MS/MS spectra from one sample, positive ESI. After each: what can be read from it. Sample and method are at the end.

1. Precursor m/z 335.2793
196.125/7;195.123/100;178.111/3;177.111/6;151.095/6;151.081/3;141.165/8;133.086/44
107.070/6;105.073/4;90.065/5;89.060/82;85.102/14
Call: Likely formula C18H38O5 ([M+H]+, ion C18H39O5+). A better scan would help confirm this. RT 4.0 min.
Peak assignments: 195.123 = C8H19O5+ loss of C10H20 | 141.165 = C10H21+ loss of C8H18O5 | 107.070 = C4H11O3+ | 85.102 = C6H13+
Chance of each structure for C18H38O5 [M+H]+: 2-[2-[2-(2-decoxyethoxy)ethoxy]ethoxy]ethanol, CCCCCCCCCCOCCOCCOCCOCCO: 0.16 | 2-[2-[2-[2-(3-methylnonoxy)ethoxy]ethoxy]ethoxy]ethanol, CCCCCCC(C)CCOCCOCCOCCOCCO: 0.03 | not listed: 0.81

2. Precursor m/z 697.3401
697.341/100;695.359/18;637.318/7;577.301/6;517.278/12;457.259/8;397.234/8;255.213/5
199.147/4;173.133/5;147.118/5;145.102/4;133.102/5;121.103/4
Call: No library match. Formula: undetermined. Mass differences fit C6H12O6 to 517.278. Small ions: 173.133 C13H17+, 147.118 C11H15+, 145.102 C11H13+, 133.102 C10H13+. RT 4.0 min.

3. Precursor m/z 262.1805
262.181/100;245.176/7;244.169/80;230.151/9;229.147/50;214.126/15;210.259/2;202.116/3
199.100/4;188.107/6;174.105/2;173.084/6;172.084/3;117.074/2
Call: Best ion formula, uncertain: C16H24NO2+. A better scan would help confirm this. RT 4.0 min.

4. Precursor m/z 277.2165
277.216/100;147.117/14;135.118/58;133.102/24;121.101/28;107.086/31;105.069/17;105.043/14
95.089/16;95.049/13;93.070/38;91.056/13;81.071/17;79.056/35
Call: Ion formula C18H29O2+; adduct and structure open. A better scan would help confirm this. RT 4.0 min.
Peak assignments: 277.216 = C18H29O2+ precursor | 147.117 = C11H15+ loss of C7H14O2 | 135.118 = C10H15+ loss of C8H14O2 | 133.102 = C10H13+ loss of C8H16O2 | 121.101 = C9H13+ loss of C9H16O2 | 107.086 = C8H11+ loss of C10H18O2 | 95.049 = C6H7O+ loss of C12H22O | 93.070 = C7H9+ loss of C11H20O2

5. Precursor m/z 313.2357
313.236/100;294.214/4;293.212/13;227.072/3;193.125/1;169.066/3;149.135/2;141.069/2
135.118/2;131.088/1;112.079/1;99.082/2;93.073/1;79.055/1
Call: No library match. Formula: undetermined. Small ions: 79.055 C6H7+. RT 4.1 min.

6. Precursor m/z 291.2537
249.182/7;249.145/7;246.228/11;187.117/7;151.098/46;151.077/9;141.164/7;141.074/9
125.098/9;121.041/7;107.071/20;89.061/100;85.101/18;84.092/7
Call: Likely formula C16H34O4 ([M+H]+, ion C16H35O4+). A better scan would help confirm this. RT 4.1 min.
Peak assignments: 151.098 = C6H15O4+ loss of C10H20 | 141.164 = C10H21+ loss of C6H14O4 | 107.071 = C4H11O3+ loss of C12H24O | 85.101 = C6H13+
Chance of each structure for C16H34O4 [M+H]+: 2-[2-(2-decoxyethoxy)ethoxy]ethanol, CCCCCCCCCCOCCOCCOCCO: 0.28 | not listed: 0.72

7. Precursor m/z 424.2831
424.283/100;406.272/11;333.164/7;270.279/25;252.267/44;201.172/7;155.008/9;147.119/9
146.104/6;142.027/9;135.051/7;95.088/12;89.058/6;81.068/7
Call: Best ion formula, uncertain: C20H43NO6P+. A better scan would help confirm this. RT 4.1 min.

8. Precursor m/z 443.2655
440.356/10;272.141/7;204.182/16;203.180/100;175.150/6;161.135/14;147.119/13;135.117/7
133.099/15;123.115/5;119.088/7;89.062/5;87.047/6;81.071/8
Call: Best ion formula, uncertain: C23H39O8+. A better scan would help confirm this. RT 4.1 min.
Peak assignments: 203.180 = C15H23+ | 175.150 = C13H19+ | 135.117 = C10H15+ | 81.071 = C6H9+

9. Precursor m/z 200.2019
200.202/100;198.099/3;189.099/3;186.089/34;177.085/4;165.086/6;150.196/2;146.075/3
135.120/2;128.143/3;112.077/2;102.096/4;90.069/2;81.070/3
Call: Ion formula C12H26NO+; adduct and structure open. RT 4.1 min.

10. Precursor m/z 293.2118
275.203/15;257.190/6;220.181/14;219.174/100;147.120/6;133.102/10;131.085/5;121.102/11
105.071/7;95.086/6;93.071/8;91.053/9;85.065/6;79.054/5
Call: Ion formula C18H29O3+; adduct and structure open. A better scan would help confirm this. RT 4.2 min.

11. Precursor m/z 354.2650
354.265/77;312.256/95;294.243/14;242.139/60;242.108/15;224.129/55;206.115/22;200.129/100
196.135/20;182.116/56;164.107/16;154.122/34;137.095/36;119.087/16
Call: Ion formula C20H36NO4+; adduct and structure open. A better scan would help confirm this. RT 4.2 min.
Peak assignments: 354.265 = C20H36NO4+ precursor | 312.256 = C18H34NO3+ loss of C2H2O | 242.139 = C12H20NO4+ loss of C8H16 | 224.129 = C12H18NO3+ loss of C8H18O | 200.129 = C10H18NO3+ loss of C10H18O | 196.135 = C11H18NO2+ loss of C9H18O2 | 164.107 = C10H14NO+ loss of C10H22O3 | 119.087 = C9H11+

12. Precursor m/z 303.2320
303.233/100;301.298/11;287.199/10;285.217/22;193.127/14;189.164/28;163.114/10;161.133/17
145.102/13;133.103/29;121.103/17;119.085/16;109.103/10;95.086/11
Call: Ion formula C20H31O2+; adduct and structure open. RT 4.2 min.

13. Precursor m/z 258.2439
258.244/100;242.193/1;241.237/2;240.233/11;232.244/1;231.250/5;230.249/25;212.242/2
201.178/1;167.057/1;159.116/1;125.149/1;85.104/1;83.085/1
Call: Best ion formula, uncertain: C15H32NO2+. A better scan would help confirm this. RT 4.3 min.
Peak assignments: 258.244 = C15H32NO2+ precursor | 240.233 = C15H30NO+ loss of H2O | 230.249 = C14H32NO+ loss of CO

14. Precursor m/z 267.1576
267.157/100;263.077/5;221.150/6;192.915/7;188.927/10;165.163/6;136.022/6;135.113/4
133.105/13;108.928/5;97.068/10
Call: Best ion formula, uncertain: C13H24NaO4+. A better scan would help confirm this. RT 4.3 min.

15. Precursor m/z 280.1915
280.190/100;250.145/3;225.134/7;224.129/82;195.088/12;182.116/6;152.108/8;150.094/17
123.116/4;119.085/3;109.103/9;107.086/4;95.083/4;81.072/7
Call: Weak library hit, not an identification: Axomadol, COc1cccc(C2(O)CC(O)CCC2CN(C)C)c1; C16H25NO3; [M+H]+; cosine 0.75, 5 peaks. Candidate ion formulas, none certain: C16H26NO3+ 0.41. Mass differences fit C4H8 to 224.129. Small ions: 152.108 C9H14NO+, 107.086 C8H11+. RT 4.3 min.

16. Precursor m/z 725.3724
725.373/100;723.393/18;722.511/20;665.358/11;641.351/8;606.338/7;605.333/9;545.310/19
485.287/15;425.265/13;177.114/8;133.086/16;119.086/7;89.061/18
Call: Best ion formula, uncertain: C35H58NaO14+. RT 4.3 min.
Peak assignments: 725.373 = C35H58NaO14+ precursor | 665.358 = C35H53O12+ loss of H5NaO2 | 606.338 = C31H51NaO10+• | 545.310 = C29H46NaO8+ loss of C6H12O6 | 177.114 = C8H17O4+ | 133.086 = C6H13O3+ | 119.086 = C9H11+ | 89.061 = C4H9O2+

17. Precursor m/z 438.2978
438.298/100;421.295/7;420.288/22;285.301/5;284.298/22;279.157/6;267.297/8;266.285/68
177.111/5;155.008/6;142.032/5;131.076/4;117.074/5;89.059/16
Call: Tentatively the lipid LPE O-16:1 (C21H44NO6P, [M+H]+). RT 4.3 min.
Peak assignments: 438.298 = C21H45NO6P+ precursor | 420.288 = C21H43NO5P+ loss of H2O | 284.298 = C18H38NO+ loss of C3H7O5P | 266.285 = C18H36N+ loss of C3H9O6P

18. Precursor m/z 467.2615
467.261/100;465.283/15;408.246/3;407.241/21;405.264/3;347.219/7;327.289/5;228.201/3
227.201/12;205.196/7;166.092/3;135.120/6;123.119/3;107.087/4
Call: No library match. Formula: undetermined. Mass differences fit C2H4O2 to 407.241. Small ions: 107.087 C8H11+. RT 4.4 min.

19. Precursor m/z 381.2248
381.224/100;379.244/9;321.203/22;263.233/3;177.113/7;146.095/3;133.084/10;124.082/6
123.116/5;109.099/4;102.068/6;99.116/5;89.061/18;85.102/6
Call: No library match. Formula: undetermined. Small ions: 85.102 C6H13+. RT 4.4 min.

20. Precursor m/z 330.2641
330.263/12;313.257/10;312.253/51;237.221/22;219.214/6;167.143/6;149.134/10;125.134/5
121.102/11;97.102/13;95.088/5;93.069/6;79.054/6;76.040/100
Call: Tentatively 3-hydroxyhexadecanoyl glycine, CCCCCCCCCCCCCC(O)CC(=O)NCC(=O)O or a related isomer (C18H35NO4, [M+H]+). A better scan would help confirm this. RT 4.4 min.
Peak assignments: 330.263 = C18H36NO4+ precursor | 237.221 = C16H29O+ loss of C2H7NO3 | 167.143 = C11H19O+ loss of C7H17NO3 | 149.134 = C11H17+ loss of C7H19NO4 | 121.102 = C9H13+ | 97.102 = C7H13+ | 79.054 = C6H7+ | 76.040 = C2H6NO2+
Chance of each structure for C18H35NO4 [M+H]+: 3-hydroxyhexadecanoyl glycine, CCCCCCCCCCCCCC(O)CC(=O)NCC(=O)O: 0.19 | not listed: 0.81

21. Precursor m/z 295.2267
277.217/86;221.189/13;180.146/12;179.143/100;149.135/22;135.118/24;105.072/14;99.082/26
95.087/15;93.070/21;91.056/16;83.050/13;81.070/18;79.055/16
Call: Tentatively the lipid FA 18:3;O (C18H30O3, [M+H]+). RT 4.5 min.
Peak assignments: 277.217 = C18H29O2+ loss of H2O | 179.143 = C12H19O+ loss of C6H12O2 | 135.118 = C10H15+ loss of C8H16O3 | 99.082 = C6H11O+ loss of C12H20O2 | 93.070 = C7H9+ | 83.050 = C5H7O+ | 81.070 = C6H9+ | 79.055 = C6H7+

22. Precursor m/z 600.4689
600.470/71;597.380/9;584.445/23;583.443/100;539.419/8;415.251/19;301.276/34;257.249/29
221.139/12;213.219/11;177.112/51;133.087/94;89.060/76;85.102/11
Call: Tentatively Polidocanol, CCCCCCCCCCCCOCCOCCOCCOCCOCCOCCOCCOCCOCCO or a related isomer (C30H62O10, [M+NH4]+). Likely class: Organooxygen compounds. RT 4.5 min.
Peak assignments: 600.470 = C30H66NO10+ precursor | 583.443 = C30H63O10+ loss of NH3 | 539.419 = C28H59O9+ loss of C2H7NO | 301.276 = C18H37O3+ | 257.249 = C16H33O2+ | 221.139 = C10H21O5+ | 177.112 = C8H17O4+ | 133.087 = C6H13O3+ | 89.060 = C4H9O2+ | 85.102 = C6H13+
Chance of each structure for C30H62O10 [M+NH4]+: Polidocanol, CCCCCCCCCCCCOCCOCCOCCOCCOCCOCCOCCOCCOCCO: 0.57 | not listed: 0.43

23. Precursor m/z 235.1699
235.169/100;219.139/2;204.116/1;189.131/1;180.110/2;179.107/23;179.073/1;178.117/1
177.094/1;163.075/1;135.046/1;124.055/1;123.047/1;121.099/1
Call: Likely formula C15H22O2 ([M+H]+, ion C15H23O2+). A better scan would help confirm this. RT 4.6 min.
Peak assignments: 235.169 = C15H23O2+ precursor | 219.139 = C14H19O2+ loss of CH4 | 179.107 = C11H15O2+ loss of C4H8

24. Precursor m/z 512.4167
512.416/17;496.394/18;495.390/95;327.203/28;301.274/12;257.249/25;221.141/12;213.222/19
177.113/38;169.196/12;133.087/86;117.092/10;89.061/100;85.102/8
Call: Tentatively Dodecylheptaglycol, CCCCCCCCCCCCOCCOCCOCCOCCOCCOCCOCCO or a related isomer (C26H54O8, [M+NH4]+). RT 4.6 min.
Peak assignments: 512.416 = C26H58NO8+ precursor | 495.390 = C26H55O8+ loss of NH3 | 327.203 = C14H31O8+ loss of C12H27N | 257.249 = C16H33O2+ | 221.141 = C13H19NO2+• | 213.222 = C14H29O+ | 177.113 = C8H17O4+ | 169.196 = C12H25+ | 133.087 = C6H13O3+ | 117.092 = C6H13O2+ | 89.061 = C4H9O2+ | 85.102 = C6H13+
Chance of each structure for C26H54O8 [M+NH4]+: Dodecylheptaglycol, CCCCCCCCCCCCOCCOCCOCCOCCOCCOCCOCCO: 0.68 | not listed: 0.32

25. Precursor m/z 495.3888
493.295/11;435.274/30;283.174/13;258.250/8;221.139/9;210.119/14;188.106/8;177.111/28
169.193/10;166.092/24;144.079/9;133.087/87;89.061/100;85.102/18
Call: Likely formula C26H54O8 ([M+H]+, ion C26H55O8+). A better scan would help confirm this. RT 4.6 min.
Peak assignments: 221.139 = C10H21O5+ | 133.087 = C6H13O3+ | 89.061 = C4H9O2+ | 85.102 = C6H13+
Chance of each structure for C26H54O8 [M+H]+: Dodecylheptaglycol, CCCCCCCCCCCCOCCOCCOCCOCCOCCOCCOCCO: 0.44 | not listed: 0.56

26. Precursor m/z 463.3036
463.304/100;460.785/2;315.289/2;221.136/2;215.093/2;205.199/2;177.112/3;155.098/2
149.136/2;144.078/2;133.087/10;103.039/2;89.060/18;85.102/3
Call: Likely formula C25H44O6 ([M+Na]+, ion C25H44NaO6+). This ion alone may not settle the call. RT 4.7 min.
Peak assignments: 463.304 = C25H44NaO6+ precursor | 215.093 = C10H15O5+ | 103.039 = C4H7O3+ | 85.102 = C6H13+

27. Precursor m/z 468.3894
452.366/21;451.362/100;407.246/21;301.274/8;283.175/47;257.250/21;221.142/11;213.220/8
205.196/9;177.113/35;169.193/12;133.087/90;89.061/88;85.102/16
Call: Best ion formula, uncertain: C24H54NO7+. A better scan would help confirm this. RT 4.7 min.
Peak assignments: 257.250 = C16H33O2+ | 205.196 = C15H25+ | 85.102 = C6H13+
Chance of each structure for C24H50O7 [M+NH4]+: Hexaethylene glycol monododecyl ether, CCCCCCCCCCCCOCCOCCOCCOCCOCCOCCO: 0.24 | not listed: 0.76

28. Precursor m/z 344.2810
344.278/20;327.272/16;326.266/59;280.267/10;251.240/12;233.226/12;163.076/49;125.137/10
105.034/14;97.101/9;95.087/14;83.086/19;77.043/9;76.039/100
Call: Ion formula C19H38NO4+; adduct and structure open. A better scan would help confirm this. RT 4.7 min.
Peak assignments: 344.278 = C19H38NO4+ precursor | 163.076 = C10H11O2+ loss of C9H27NO2 | 105.034 = C7H5O+ | 97.101 = C7H13+ | 95.087 = C7H11+ | 83.086 = C6H11+ | 76.039 = C2H6NO2+

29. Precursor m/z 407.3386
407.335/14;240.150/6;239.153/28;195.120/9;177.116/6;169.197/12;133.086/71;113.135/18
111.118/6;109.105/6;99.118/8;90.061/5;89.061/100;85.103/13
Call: Best ion formula, uncertain: C22H47O6+. A better scan would help confirm this. RT 4.8 min.
Peak assignments: 407.335 = C22H47O6+ precursor | 169.197 = C12H25+ | 111.118 = C8H15+ | 99.118 = C7H15+
Chance of each structure for C22H46O6 [M+H]+: Laureth-5, CCCCCCCCCCCCOCCOCCOCCOCCOCCO: 0.23 | CCCCCCCCC(C)CCOCCOCCOCCOCCOCCO: 0.03 | not listed: 0.74

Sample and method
Species: Homo sapiens
Mass spectrometer: maXis
Study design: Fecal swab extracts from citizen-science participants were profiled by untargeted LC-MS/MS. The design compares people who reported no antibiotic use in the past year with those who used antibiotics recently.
Sample metadata: material: feces (swab extract); method: RP C18 LC-MS/MS positive, maXis qTOF; extract: 90% ethanol
Data set: AMG 500 antibiotics 09222016
